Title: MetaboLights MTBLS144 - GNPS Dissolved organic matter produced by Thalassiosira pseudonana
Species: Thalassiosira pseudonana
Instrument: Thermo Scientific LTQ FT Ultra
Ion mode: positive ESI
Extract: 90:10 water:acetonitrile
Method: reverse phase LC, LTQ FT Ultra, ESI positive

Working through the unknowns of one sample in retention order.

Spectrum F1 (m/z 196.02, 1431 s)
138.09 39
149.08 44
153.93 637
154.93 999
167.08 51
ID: Reads as inorganic or metal-containing ion. A better scan would help confirm this. Estimated probability 0.66.

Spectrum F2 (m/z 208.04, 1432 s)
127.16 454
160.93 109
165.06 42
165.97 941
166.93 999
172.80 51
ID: Reads as inorganic or metal-containing ion. A better scan would help confirm this. Estimated probability 0.76.

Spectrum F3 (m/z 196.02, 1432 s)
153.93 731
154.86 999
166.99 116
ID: Reads as inorganic or metal-containing ion. Estimated probability 0.65.

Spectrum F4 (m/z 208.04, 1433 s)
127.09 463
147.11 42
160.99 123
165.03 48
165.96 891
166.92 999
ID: Reads as inorganic or metal-containing ion. A better scan would help confirm this. Estimated probability 0.69.

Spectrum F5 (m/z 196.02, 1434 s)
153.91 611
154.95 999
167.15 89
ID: Reads as inorganic or metal-containing ion. A better scan would help confirm this. Estimated probability 0.78.

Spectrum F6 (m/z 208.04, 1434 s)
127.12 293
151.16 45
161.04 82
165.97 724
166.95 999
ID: Reads as inorganic or metal-containing ion. A better scan would help confirm this. Estimated probability 0.63.

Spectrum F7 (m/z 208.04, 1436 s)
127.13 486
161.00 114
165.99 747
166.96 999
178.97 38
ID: Reads as inorganic or metal-containing ion. A better scan would help confirm this. Estimated probability 0.76.

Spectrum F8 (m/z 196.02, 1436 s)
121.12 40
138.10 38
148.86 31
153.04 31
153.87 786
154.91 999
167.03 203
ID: Reads as inorganic or metal-containing ion. A better scan would help confirm this. Estimated probability 0.78.

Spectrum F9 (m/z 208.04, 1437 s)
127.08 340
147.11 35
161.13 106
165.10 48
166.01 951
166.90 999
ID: Reads as inorganic or metal-containing ion. A better scan would help confirm this. Estimated probability 0.78.

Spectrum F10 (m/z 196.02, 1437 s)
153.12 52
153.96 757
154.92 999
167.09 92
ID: Reads as inorganic or metal-containing ion. Estimated probability 0.80.

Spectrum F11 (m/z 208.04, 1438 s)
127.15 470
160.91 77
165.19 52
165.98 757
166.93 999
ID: Reads as inorganic or metal-containing ion. A better scan would help confirm this. Estimated probability 0.78.

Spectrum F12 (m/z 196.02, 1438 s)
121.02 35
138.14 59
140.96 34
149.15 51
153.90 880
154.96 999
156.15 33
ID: Reads as inorganic or metal-containing ion. A better scan would help confirm this. Estimated probability 0.78.

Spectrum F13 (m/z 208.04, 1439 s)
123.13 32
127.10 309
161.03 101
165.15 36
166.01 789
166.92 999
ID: Reads as inorganic or metal-containing ion. A better scan would help confirm this. Estimated probability 0.73.

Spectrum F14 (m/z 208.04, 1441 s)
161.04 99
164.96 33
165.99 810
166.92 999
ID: Reads as inorganic or metal-containing ion. Estimated probability 0.65.

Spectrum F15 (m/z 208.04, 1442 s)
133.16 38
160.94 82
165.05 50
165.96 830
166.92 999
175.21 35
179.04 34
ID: Reads as inorganic or metal-containing ion. A better scan would help confirm this. Estimated probability 0.78.
